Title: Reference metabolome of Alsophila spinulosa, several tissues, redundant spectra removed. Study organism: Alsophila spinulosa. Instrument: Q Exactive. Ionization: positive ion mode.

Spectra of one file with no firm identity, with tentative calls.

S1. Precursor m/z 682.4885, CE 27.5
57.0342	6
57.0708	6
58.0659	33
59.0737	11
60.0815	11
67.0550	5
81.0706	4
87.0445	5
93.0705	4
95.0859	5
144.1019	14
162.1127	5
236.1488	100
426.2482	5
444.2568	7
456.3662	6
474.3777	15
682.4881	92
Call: Ion formula probably C38H68NO9+.
Fragment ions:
  m/z 57.0342 C3H5O+
  m/z 57.0708 C4H9+
  m/z 58.0659 C3H8N+
  m/z 60.0815 C3H10N+
  m/z 67.0550 C5H7+
  m/z 81.0706 C6H9+
  m/z 87.0445 C4H7O2+
  m/z 93.0705 C7H9+
  m/z 95.0859 C7H11+
  m/z 144.1019 C7H14NO2+
  m/z 162.1127 C7H16NO3+
  m/z 236.1488 C10H22NO5+
  m/z 426.2482 C22H36NO7+
  m/z 474.3777 C26H52NO6+
  m/z 682.4881 C38H68NO9+ precursor

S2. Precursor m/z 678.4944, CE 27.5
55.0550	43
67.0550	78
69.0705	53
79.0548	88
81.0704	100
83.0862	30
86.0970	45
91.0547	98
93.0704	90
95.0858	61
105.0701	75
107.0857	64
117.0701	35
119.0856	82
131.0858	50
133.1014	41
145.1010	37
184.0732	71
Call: Formula candidates: C39H68NO8+ (83% of fragment height). The first would be C39H67NO8 as [M+H]+. Under C39H68NO8+: main product ions: 145.1010 C11H13+, 133.1014 C10H13+, 131.0858 C10H11+, 119.0856 C9H11+, 117.0701 C9H9+, 107.0857 C8H11+, 105.0701 C8H9+, 95.0858 C7H11+, 93.0704 C7H9+, 91.0547 C7H7+, 86.0970 C5H12N+, 83.0862 C6H11+, 81.0704 C6H9+, 79.0548 C6H7+, 69.0705 C5H9+, 67.0550 C5H7+, 55.0550 C4H7+. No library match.

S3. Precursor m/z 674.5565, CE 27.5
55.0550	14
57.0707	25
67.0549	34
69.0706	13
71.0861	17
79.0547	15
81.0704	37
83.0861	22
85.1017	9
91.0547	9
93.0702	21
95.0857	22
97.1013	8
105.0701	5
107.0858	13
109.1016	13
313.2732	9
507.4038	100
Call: C38H76NO8+; most likely C38H72O8 as [M+NH4]+. No structure assigned. (p = 0.75).
Fragment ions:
  m/z 55.0550 C4H7+
  m/z 57.0707 C4H9+
  m/z 67.0549 C5H7+
  m/z 69.0706 C5H9+
  m/z 71.0861 C5H11+
  m/z 79.0547 C6H7+
  m/z 81.0704 C6H9+
  m/z 83.0861 C6H11+
  m/z 85.1017 C6H13+
  m/z 91.0547 C7H7+
  m/z 93.0702 C7H9+
  m/z 95.0857 C7H11+
  m/z 97.1013 C7H13+
  m/z 105.0701 C8H9+
  m/z 107.0858 C8H11+
  m/z 109.1016 C8H13+
  m/z 313.2732 C19H37O3+

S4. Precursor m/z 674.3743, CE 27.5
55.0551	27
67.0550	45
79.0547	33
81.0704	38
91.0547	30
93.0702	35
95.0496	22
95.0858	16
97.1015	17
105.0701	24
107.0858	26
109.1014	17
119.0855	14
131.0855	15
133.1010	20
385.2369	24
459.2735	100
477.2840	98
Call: C33H56NO13+; most likely C33H52O13 as [M+NH4]+. No structure assigned. (p = 0.75).
Fragment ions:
  m/z 55.0551 C4H7+
  m/z 67.0550 C5H7+
  m/z 79.0547 C6H7+
  m/z 81.0704 C6H9+
  m/z 91.0547 C7H7+
  m/z 93.0702 C7H9+
  m/z 95.0496 C6H7O+
  m/z 95.0858 C7H11+
  m/z 97.1015 C7H13+
  m/z 105.0701 C8H9+
  m/z 107.0858 C8H11+
  m/z 109.1014 C8H13+
  m/z 119.0855 C9H11+
  m/z 131.0855 C10H11+
  m/z 133.1010 C10H13+
  m/z 477.2840 C27H41O7+

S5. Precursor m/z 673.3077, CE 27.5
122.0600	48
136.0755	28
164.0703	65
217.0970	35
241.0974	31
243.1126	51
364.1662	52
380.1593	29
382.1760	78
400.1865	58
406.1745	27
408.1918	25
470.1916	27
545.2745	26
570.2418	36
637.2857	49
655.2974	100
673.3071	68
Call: Mass differences fit H2O to 655.2974, 2 H2O to 637.2857. Formula candidates: C36H44F3N2O7+ (100% of fragment height); C33H45N4O11+ (95% of fragment height). The first would be C36H43F3N2O7 as [M+H]+. Under C36H44F3N2O7+: main product ions: 655.2974 C36H42F3N2O6+, 400.1865 C27H24F2N+, 243.1126 C14H15N2O2+, 241.0974 C14H13N2O2+, 217.0970 C12H13N2O2+, 164.0703 C9H10NO2+, 136.0755 C8H10NO+, 122.0600 C7H8NO+. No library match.

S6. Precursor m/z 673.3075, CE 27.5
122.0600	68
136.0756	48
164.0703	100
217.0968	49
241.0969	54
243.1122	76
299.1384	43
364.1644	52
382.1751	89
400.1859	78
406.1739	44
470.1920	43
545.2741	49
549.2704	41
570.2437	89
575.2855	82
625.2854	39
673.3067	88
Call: By mass alone: 136.0756 C8H10NO+, 122.0600 C7H8NO+. Possible markers: 136.0756 (tyrosine immonium). Formula candidates: C33H45N4O11+ (100% of fragment height). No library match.

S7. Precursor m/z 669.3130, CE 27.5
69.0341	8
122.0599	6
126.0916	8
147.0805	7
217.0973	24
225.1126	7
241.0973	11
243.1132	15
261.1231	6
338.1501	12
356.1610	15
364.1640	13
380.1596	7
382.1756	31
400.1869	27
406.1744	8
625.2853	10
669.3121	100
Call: By mass alone: 126.0916 C7H12NO+, 122.0599 C7H8NO+, 69.0341 C4H5O+. Formula candidates: C34H45N4O10+ (100% of fragment height). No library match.

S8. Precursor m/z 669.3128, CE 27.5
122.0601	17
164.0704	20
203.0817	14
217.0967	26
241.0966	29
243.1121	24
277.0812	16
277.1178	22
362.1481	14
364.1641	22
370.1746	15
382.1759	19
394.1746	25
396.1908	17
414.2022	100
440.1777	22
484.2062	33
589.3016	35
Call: By mass alone: 122.0601 C7H8NO+. No formula scored well. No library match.

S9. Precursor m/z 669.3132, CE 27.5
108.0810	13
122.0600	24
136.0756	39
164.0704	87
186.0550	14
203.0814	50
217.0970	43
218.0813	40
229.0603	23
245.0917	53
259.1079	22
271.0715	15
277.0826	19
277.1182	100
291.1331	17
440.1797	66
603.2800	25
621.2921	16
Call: C34H45N4O10+; most likely C34H44N4O10 as [M+H]+. No structure assigned. (p = 0.71).
Fragment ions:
  m/z 108.0810 C7H10N+
  m/z 122.0600 C7H8NO+
  m/z 136.0756 C8H10NO+
  m/z 164.0704 C9H10NO2+
  m/z 186.0550 C11H8NO2+
  m/z 203.0814 C11H11N2O2+
  m/z 217.0970 C12H13N2O2+
  m/z 218.0813 C12H12NO3+
  m/z 229.0603 C12H9N2O3+
  m/z 245.0917 C13H13N2O3+
  m/z 259.1079 C14H15N2O3+
  m/z 271.0715 C14H11N2O4+
  m/z 277.0826 C13H13N2O5+
  m/z 277.1182 C14H17N2O4+
  m/z 440.1797 C20H28N2O9+•
  m/z 603.2800 C33H39N4O7+ loss of CH6O3
  m/z 621.2921 C33H41N4O8+ loss of CH4O2

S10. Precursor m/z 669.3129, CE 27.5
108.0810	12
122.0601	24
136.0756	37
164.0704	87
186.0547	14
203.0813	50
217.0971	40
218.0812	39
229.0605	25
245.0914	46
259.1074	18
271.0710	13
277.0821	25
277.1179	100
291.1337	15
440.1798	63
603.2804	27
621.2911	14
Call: C34H45N4O10+; most likely C34H44N4O10 as [M+H]+. No structure assigned. (p = 0.71).
Fragment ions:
  m/z 108.0810 C7H10N+
  m/z 122.0601 C7H8NO+
  m/z 136.0756 C8H10NO+
  m/z 164.0704 C9H10NO2+
  m/z 186.0547 C11H8NO2+
  m/z 203.0813 C11H11N2O2+
  m/z 217.0971 C12H13N2O2+
  m/z 218.0812 C12H12NO3+
  m/z 229.0605 C12H9N2O3+
  m/z 245.0914 C13H13N2O3+
  m/z 259.1074 C14H15N2O3+
  m/z 271.0710 C14H11N2O4+
  m/z 277.0821 C13H13N2O5+
  m/z 277.1179 C14H17N2O4+
  m/z 291.1337 C15H19N2O4+
  m/z 440.1798 C20H28N2O9+•
  m/z 603.2804 C33H39N4O7+ loss of CH6O3
  m/z 621.2911 C33H41N4O8+ loss of CH4O2

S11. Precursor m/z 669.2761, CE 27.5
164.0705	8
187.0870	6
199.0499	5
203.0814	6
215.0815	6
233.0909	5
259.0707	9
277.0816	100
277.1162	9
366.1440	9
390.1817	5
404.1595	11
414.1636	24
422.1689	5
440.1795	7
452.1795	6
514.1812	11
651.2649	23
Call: Mass differences fit H2O to 651.2649. Formula candidates: C33H41N4O11+ (96% of fragment height). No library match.

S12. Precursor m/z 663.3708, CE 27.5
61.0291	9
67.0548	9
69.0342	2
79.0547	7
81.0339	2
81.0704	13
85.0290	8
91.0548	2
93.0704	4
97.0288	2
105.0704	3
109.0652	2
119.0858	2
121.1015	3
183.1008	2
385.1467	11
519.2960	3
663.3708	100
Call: By mass alone: 121.1015 C9H13+, 119.0858 C9H11+, 109.0652 C7H9O+, 105.0704 C8H9+, 97.0288 C5H5O2+, 93.0704 C7H9+, 91.0548 C7H7+, 85.0290 C4H5O2+, 81.0704 C6H9+, 81.0339 C5H5O+, 79.0547 C6H7+. Possible markers: 91.0548 (benzyl or tropylium). No formula scored well. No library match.

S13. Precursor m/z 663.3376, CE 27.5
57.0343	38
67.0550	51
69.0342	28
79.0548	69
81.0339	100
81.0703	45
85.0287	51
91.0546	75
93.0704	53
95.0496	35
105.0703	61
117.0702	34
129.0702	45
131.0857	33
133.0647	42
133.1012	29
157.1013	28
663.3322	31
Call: Ion formula probably C35H51O12+. (p = 0.61).
Ranked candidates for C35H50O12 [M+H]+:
  CCCCC1(OC(=O)CCC(=O)O)CCC2(CCC(C)C(CC=C(C)C=CC(O)C(O)C=CC(=O)O)O2)OC1C=CC(C)=CC(=O)O 0.15
  something else 0.85
Fragment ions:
  m/z 57.0343 C3H5O+
  m/z 67.0550 C5H7+
  m/z 69.0342 C4H5O+
  m/z 79.0548 C6H7+
  m/z 81.0339 C5H5O+
  m/z 81.0703 C6H9+
  m/z 85.0287 C4H5O2+
  m/z 91.0546 C7H7+
  m/z 93.0704 C7H9+
  m/z 95.0496 C6H7O+
  m/z 105.0703 C8H9+
  m/z 117.0702 C9H9+
  m/z 129.0702 C10H9+
  m/z 131.0857 C10H11+
  m/z 133.0647 C9H9O+
  m/z 133.1012 C10H13+
  m/z 157.1013 C12H13+
  m/z 663.3322 C35H51O12+ precursor

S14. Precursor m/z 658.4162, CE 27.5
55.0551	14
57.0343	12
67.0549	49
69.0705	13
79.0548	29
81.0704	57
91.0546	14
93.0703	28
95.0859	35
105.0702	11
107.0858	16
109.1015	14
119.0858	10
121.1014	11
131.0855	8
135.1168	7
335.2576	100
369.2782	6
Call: C34H60NO11+; most likely C34H56O11 as [M+NH4]+. No structure assigned. (p = 0.84).
Fragment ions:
  m/z 55.0551 C4H7+
  m/z 57.0343 C3H5O+
  m/z 67.0549 C5H7+
  m/z 69.0705 C5H9+
  m/z 79.0548 C6H7+
  m/z 81.0704 C6H9+
  m/z 91.0546 C7H7+
  m/z 93.0703 C7H9+
  m/z 95.0859 C7H11+
  m/z 105.0702 C8H9+
  m/z 107.0858 C8H11+
  m/z 109.1015 C8H13+
  m/z 119.0858 C9H11+
  m/z 121.1014 C9H13+
  m/z 131.0855 C10H11+
  m/z 135.1168 C10H15+
  m/z 335.2576 C21H35O3+

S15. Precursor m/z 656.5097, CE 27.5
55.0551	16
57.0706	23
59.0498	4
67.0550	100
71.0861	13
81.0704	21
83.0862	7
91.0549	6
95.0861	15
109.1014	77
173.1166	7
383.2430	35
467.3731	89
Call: C37H70NO8+; most likely C37H66O8 as [M+NH4]+. No structure assigned. Likely class: Glycerolipids. (p = 0.90).
Fragment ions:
  m/z 55.0551 C4H7+
  m/z 57.0706 C4H9+
  m/z 59.0498 C3H7O+
  m/z 67.0550 C5H7+
  m/z 71.0861 C5H11+
  m/z 81.0704 C6H9+
  m/z 83.0862 C6H11+
  m/z 91.0549 C7H7+
  m/z 95.0861 C7H11+
  m/z 109.1014 C8H13+
  m/z 173.1166 C9H17O3+
  m/z 383.2430 C21H35O6+
  m/z 467.3731 C28H51O5+

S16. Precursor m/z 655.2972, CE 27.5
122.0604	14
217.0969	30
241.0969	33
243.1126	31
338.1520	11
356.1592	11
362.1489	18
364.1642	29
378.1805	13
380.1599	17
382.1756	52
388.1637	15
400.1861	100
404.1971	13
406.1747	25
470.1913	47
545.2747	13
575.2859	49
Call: By mass alone: 122.0604 C7H8NO+. Formula candidates: C33H43N4O10+ (96% of fragment height). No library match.

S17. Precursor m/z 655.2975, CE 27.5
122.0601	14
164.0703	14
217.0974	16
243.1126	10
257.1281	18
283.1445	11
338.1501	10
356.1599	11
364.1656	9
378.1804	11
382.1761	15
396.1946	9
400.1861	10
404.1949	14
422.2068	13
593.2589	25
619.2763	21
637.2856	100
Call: Mass differences fit 2 H2O to 619.2763. By mass alone: 122.0601 C7H8NO+. Formula candidates: C33H43N4O10+ (90% of fragment height). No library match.

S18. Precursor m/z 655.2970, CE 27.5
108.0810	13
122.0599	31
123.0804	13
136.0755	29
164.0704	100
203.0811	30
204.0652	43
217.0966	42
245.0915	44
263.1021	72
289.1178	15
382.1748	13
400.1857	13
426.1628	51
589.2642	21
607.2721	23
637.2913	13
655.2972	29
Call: By mass alone: 136.0755 C8H10NO+, 123.0804 C8H11O+, 122.0599 C7H8NO+, 108.0810 C7H10N+. Possible markers: 136.0755 (tyrosine immonium). No formula scored well. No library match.

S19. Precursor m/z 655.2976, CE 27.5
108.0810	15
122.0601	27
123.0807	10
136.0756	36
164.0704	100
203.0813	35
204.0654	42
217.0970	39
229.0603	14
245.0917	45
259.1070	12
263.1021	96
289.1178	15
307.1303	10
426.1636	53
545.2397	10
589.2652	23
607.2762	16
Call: By mass alone: 136.0756 C8H10NO+, 123.0807 C8H11O+, 122.0601 C7H8NO+, 108.0810 C7H10N+. Possible markers: 136.0756 (tyrosine immonium). No formula scored well. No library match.

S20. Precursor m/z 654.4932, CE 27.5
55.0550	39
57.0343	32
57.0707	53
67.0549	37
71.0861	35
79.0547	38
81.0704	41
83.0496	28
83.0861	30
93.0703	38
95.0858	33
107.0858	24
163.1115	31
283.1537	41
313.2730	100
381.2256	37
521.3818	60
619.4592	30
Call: Ion formula probably C37H68NO8+. (p = 0.59).
Fragment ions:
  m/z 55.0550 C4H7+
  m/z 57.0343 C3H5O+
  m/z 57.0707 C4H9+
  m/z 67.0549 C5H7+
  m/z 71.0861 C5H11+
  m/z 79.0547 C6H7+
  m/z 81.0704 C6H9+
  m/z 83.0496 C5H7O+
  m/z 83.0861 C6H11+
  m/z 93.0703 C7H9+
  m/z 95.0858 C7H11+
  m/z 107.0858 C8H11+
  m/z 163.1115 C11H15O+
  m/z 283.1537 C15H23O5+
  m/z 313.2730 C19H37O3+
  m/z 619.4592 C37H63O7+ loss of H2O + NH3

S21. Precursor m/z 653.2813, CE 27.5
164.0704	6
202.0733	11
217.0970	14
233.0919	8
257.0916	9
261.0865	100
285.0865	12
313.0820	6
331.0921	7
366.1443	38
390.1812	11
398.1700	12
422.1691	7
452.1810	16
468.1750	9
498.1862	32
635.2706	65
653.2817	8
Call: Mass differences fit H2O to 635.2706. Formula candidates: C33H41N4O10+ (97% of fragment height). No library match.

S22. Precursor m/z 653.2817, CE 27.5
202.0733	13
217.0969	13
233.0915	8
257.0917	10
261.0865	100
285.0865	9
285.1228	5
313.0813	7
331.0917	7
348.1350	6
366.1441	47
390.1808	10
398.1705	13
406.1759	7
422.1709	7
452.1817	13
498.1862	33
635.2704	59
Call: Mass differences fit H2O to 635.2704. Formula candidates: C33H41N4O10+ (100% of fragment height). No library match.

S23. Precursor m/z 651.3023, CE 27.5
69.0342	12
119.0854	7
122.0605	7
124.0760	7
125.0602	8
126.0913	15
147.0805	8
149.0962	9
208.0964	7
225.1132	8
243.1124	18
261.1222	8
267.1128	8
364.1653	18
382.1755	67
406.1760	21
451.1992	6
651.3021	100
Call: By mass alone: 149.0962 C10H13O+, 126.0913 C7H12NO+, 125.0602 C7H9O2+, 124.0760 C7H10NO+, 122.0605 C7H8NO+, 119.0854 C9H11+. No formula scored well. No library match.

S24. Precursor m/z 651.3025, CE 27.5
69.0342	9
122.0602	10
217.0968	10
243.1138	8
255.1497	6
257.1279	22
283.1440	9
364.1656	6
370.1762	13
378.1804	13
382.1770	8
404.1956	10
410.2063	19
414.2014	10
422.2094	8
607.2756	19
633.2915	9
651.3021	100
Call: Mass differences fit H2O to 633.2915. By mass alone: 122.0602 C7H8NO+. Formula candidates: C34H43N4O9+ (95% of fragment height). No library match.

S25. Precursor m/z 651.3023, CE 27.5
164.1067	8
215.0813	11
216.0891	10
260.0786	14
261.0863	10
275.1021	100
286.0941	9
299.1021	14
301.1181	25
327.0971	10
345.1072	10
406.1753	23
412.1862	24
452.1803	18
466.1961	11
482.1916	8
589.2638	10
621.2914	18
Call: Mass differences fit CH2O to 621.2914. By mass alone: 164.1067 C10H14NO+. Formula candidates: C34H43N4O9+ (92% of fragment height). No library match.
